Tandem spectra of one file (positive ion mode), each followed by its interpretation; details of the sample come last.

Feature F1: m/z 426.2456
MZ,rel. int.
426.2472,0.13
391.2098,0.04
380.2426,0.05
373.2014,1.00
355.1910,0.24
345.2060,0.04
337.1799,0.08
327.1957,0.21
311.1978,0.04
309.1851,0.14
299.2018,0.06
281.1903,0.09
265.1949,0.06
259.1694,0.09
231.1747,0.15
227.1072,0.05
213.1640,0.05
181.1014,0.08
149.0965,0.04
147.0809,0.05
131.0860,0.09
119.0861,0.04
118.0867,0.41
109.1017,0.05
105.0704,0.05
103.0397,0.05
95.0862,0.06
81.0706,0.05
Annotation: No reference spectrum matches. No confident formula. By mass alone: 131.0860 C10H11+, 118.0867 C5H12NO2+, 95.0862 C7H11+, 81.0706 C6H9+. It comes off at 472 s.

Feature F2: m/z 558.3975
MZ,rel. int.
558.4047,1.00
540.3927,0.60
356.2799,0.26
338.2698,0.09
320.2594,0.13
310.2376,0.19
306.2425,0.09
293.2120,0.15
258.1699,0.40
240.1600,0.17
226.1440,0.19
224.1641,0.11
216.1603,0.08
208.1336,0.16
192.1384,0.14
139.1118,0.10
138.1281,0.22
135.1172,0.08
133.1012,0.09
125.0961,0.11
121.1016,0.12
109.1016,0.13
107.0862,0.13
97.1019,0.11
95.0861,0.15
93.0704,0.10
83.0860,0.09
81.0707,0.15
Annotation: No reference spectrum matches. No confident formula. By mass alone: 138.1281 C9H16N+, 135.1172 C10H15+, 133.1012 C10H13+, 121.1016 C9H13+, 109.1016 C8H13+, 107.0862 C8H11+, 97.1019 C7H13+, 95.0861 C7H11+, 93.0704 C7H9+, 83.0860 C6H11+, 81.0707 C6H9+. It comes off at 477 s.

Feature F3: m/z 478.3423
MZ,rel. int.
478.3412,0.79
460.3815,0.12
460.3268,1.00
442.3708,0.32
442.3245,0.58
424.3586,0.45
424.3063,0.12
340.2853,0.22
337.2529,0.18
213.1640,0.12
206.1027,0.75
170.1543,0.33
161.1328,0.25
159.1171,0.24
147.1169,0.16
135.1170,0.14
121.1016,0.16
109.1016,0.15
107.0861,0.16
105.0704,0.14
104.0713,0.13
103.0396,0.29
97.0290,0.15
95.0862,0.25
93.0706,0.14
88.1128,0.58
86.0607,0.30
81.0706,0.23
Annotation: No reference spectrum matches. No confident formula. By mass alone: 170.1543 C10H20NO+, 161.1328 C12H17+, 159.1171 C12H15+, 147.1169 C11H15+, 135.1170 C10H15+, 121.1016 C9H13+, 109.1016 C8H13+, 107.0861 C8H11+, 105.0704 C8H9+, 104.0713 C4H10NO2+, 103.0396 C4H7O3+, 97.0290 C5H5O2+, 95.0862 C7H11+, 93.0706 C7H9+, 88.1128 C5H14N+, 86.0607 C4H8NO+, 81.0706 C6H9+. It comes off at 470 s.

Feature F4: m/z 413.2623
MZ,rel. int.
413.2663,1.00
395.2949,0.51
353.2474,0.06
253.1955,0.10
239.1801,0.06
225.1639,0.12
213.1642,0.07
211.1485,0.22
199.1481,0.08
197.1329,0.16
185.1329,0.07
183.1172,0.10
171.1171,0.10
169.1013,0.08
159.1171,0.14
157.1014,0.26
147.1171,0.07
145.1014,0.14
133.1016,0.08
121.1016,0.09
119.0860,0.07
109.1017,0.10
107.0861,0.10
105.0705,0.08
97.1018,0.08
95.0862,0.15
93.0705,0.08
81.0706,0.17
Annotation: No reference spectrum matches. No confident formula. By mass alone: 171.1171 C13H15+, 169.1013 C13H13+, 159.1171 C12H15+, 157.1014 C12H13+, 147.1171 C11H15+, 145.1014 C11H13+, 133.1016 C10H13+, 121.1016 C9H13+, 119.0860 C9H11+, 109.1017 C8H13+, 107.0861 C8H11+, 105.0705 C8H9+, 97.1018 C7H13+, 95.0862 C7H11+, 93.0705 C7H9+, 81.0706 C6H9+. It comes off at 465 s.

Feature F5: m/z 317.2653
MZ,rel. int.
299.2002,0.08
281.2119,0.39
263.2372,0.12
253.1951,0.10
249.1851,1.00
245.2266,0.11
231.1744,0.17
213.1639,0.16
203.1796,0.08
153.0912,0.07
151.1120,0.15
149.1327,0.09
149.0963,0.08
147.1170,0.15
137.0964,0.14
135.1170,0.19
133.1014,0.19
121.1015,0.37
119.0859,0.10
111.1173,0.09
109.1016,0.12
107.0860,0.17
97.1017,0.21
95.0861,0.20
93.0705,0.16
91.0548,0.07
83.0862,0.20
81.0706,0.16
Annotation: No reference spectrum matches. No confident formula. By mass alone: 111.1173 C8H15+, 109.1016 C8H13+, 107.0860 C8H11+, 97.1017 C7H13+, 95.0861 C7H11+, 93.0705 C7H9+, 91.0548 C7H7+, 83.0862 C6H11+, 81.0706 C6H9+. It comes off at 462 s.

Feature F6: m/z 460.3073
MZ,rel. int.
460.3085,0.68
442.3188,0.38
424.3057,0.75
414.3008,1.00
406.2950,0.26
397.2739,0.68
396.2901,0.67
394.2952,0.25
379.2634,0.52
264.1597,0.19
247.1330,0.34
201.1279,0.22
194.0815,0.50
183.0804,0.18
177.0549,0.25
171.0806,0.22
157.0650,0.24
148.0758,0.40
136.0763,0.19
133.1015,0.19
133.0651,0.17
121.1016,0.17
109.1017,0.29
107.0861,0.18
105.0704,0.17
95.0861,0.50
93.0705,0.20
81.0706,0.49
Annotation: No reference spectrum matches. Formula candidates: C27H42NO5+ 0.75. Assuming C27H42NO5+: fragments: 414.3008 C26H40NO3+, 406.2950 C24H40NO4+, 397.2739 C26H37O3+, 396.2901 C26H38NO2+, 394.2952 C23H40NO4+, 379.2634 C26H35O2+, 264.1597 C15H22NO3+, 247.1330 C15H19O3+, 201.1279 C14H17O+, 194.0815 C10H12NO3+, 183.0804 C13H11O+, 177.0549 C10H9O3+, 171.0806 C12H11O+, 157.0650 C11H9O+, 148.0758 C9H10NO+, 136.0763 C8H10NO+, 133.1015 C10H13+, 133.0651 C9H9O+, 121.1016 C9H13+, 109.1017 C8H13+, 107.0861 C8H11+, 105.0704 C8H9+, 95.0861 C7H11+, 93.0705 C7H9+, 81.0706 C6H9+. It comes off at 474 s.

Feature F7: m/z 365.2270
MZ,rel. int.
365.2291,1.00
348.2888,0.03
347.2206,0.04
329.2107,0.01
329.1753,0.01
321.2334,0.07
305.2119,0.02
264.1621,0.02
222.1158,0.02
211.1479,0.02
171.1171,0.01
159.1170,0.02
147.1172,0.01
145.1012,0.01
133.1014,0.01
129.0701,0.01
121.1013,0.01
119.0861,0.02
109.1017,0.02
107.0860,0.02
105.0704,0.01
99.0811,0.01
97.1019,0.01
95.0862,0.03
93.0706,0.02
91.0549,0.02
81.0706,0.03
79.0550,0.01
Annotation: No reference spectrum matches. No confident formula. By mass alone: 171.1171 C13H15+, 159.1170 C12H15+, 147.1172 C11H15+, 145.1012 C11H13+, 133.1014 C10H13+, 129.0701 C10H9+, 121.1013 C9H13+, 119.0861 C9H11+, 109.1017 C8H13+, 107.0860 C8H11+, 105.0704 C8H9+, 99.0811 C6H11O+, 97.1019 C7H13+, 95.0862 C7H11+, 93.0706 C7H9+, 91.0549 C7H7+, 81.0706 C6H9+, 79.0550 C6H7+. It comes off at 474 s.

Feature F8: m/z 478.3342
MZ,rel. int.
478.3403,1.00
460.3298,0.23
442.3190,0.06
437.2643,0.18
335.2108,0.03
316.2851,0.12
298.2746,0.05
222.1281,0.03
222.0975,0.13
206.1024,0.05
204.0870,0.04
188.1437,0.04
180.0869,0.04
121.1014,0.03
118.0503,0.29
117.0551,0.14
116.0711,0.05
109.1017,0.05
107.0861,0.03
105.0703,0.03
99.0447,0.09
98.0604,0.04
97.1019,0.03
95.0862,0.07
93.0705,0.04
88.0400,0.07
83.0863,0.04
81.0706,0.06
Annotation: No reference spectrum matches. No confident formula. By mass alone: 121.1014 C9H13+, 118.0503 C4H8NO3+, 117.0551 C5H9O3+, 116.0711 C5H10NO2+, 109.1017 C8H13+, 107.0861 C8H11+, 105.0703 C8H9+, 99.0447 C5H7O2+, 98.0604 C5H8NO+, 97.1019 C7H13+, 95.0862 C7H11+, 93.0705 C7H9+, 88.0400 C3H6NO2+, 83.0863 C6H11+, 81.0706 C6H9+. It comes off at 476 s.

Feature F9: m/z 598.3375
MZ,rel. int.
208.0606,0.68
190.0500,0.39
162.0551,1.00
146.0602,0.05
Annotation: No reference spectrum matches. Formula candidates: C34H48NO8+ 0.85; C27H53NO11P+ 0.10. Assuming C34H48NO8+: fragment formulas: 208.0606 C10H10NO4+, 190.0500 C10H8NO3+, 162.0551 C9H8NO2+, 146.0602 C9H8NO+. It comes off at 468 s.

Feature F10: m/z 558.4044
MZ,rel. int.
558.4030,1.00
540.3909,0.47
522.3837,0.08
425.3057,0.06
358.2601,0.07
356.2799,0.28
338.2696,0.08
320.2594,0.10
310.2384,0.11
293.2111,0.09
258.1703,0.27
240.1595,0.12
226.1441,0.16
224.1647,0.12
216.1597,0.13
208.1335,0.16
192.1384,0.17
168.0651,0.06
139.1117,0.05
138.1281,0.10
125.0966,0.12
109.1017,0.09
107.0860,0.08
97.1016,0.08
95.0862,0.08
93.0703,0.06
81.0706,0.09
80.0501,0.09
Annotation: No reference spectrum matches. No confident formula. Mass differences fit 2 H2O to 522.3837. By mass alone: 138.1281 C9H16N+, 125.0966 C8H13O+, 109.1017 C8H13+, 107.0860 C8H11+, 97.1016 C7H13+, 95.0862 C7H11+, 93.0703 C7H9+, 81.0706 C6H9+, 80.0501 C5H6N+. It comes off at 476 s.

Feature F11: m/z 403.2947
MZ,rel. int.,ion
403.2951,1.00,C24H39N2O3+ precursor
361.2856,0.07,C22H37N2O2+ loss of C2H2O
344.2587,0.17,C22H34NO2+ loss of C2H5NO
273.1849,0.18,C18H25O2+
255.1745,0.09,C18H23O+
245.1902,0.11,C17H25O+
227.1796,0.07,C17H23+
203.1068,0.05,C13H15O2+
189.1273,0.05,C13H17O+
175.1115,0.06,C12H15O+
175.0757,0.17,C11H11O2+
171.1168,0.05,C13H15+
163.0755,0.11,C10H11O2+
161.0964,0.05,C11H13O+
157.1011,0.06,C12H13+
151.0754,0.09,C9H11O2+
147.0806,0.16,C10H11O+
131.1182,0.18,C6H15N2O+
129.0702,0.06,C10H9+
123.1171,0.05,C9H15+
114.0918,0.34,C6H12NO+
111.0809,0.06,C7H11O+
109.1016,0.08,C8H13+
105.0703,0.05,C8H9+
103.0395,0.05,C4H7O3+
95.0861,0.09,C7H11+
93.0705,0.06,C7H9+
81.0706,0.15,C6H9+
Annotation: Ion formula probably C24H39N2O3+. This ion alone may not settle the call. Estimated probability 0.62. It comes off at 468 s.

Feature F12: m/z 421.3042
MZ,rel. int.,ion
403.2951,1.00,C24H39N2O3+ loss of H2O
385.2760,0.07,
361.2851,0.06,C22H37N2O2+ loss of C2H4O2
353.2479,0.10,
344.2587,0.16,C22H34NO2+ loss of C2H7NO2
343.2639,0.06,C23H35O2+ loss of CH6N2O2
273.1850,0.17,C18H25O2+
255.1745,0.10,
245.1902,0.11,C17H25O+
227.1795,0.06,C17H23+
189.1275,0.05,C13H17O+
175.1117,0.07,C12H15O+
175.0756,0.15,C11H11O2+
171.1169,0.05,C13H15+
163.0755,0.09,C10H11O2+
161.0962,0.05,C11H13O+
159.1170,0.05,C12H15+
157.1010,0.07,C12H13+
151.0755,0.06,C9H11O2+
147.1169,0.06,C11H15+
147.0806,0.15,C10H11O+
135.0807,0.05,C9H11O+
131.1182,0.19,C6H15N2O+
114.0918,0.29,C6H12NO+
111.0809,0.21,C7H11O+
109.1016,0.06,C8H13+
95.0861,0.07,C7H11+
81.0706,0.13,C6H9+
Annotation: Ion C24H41N2O4+, likely [M+H]+ of C24H40N2O4; structure open. Estimated probability 0.81. It comes off at 468 s.

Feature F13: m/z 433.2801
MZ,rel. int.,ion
433.2803,0.10,C23H37N4O4+ precursor
415.2708,0.25,C23H35N4O3+ loss of H2O
356.2670,0.03,
137.0460,1.00,C5H5N4O+
Annotation: Ion formula probably C23H37N4O4+. Estimated probability 0.61. It comes off at 474 s.

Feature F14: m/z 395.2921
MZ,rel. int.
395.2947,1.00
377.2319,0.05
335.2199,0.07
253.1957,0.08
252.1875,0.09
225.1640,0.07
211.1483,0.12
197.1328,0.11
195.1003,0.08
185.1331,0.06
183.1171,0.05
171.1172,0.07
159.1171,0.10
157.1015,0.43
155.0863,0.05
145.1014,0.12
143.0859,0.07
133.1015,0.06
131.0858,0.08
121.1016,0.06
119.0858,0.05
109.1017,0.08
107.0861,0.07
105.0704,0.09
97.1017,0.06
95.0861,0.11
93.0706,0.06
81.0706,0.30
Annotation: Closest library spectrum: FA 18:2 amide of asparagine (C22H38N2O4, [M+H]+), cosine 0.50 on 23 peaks; too weak to name it. Formula candidates: C22H39N2O4+ 0.21. By mass alone: 171.1172 C13H15+, 159.1171 C12H15+, 157.1015 C12H13+, 155.0863 C12H11+, 145.1014 C11H13+, 143.0859 C11H11+, 133.1015 C10H13+, 131.0858 C10H11+, 121.1016 C9H13+, 119.0858 C9H11+, 109.1017 C8H13+, 107.0861 C8H11+, 105.0704 C8H9+, 97.1017 C7H13+, 95.0861 C7H11+, 93.0706 C7H9+, 81.0706 C6H9+. It comes off at 467 s.

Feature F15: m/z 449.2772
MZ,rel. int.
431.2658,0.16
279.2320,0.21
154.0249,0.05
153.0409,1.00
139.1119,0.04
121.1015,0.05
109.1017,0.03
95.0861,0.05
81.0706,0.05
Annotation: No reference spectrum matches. Formula candidates: C23H37N4O5+ 0.23. By mass alone: 95.0861 C7H11+, 81.0706 C6H9+. It comes off at 462 s.

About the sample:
Organism: Mus musculus
Mass spectrometer: Q Exactive
Study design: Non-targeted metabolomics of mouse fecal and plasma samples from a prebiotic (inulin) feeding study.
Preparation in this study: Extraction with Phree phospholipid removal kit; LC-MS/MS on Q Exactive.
Material: feces
Extract: Phree phospholipid removal kit
Treatment: inulin prebiotic
Study: Plasma and Fecal Samples
Keywords: metabolomics, plasma
Repository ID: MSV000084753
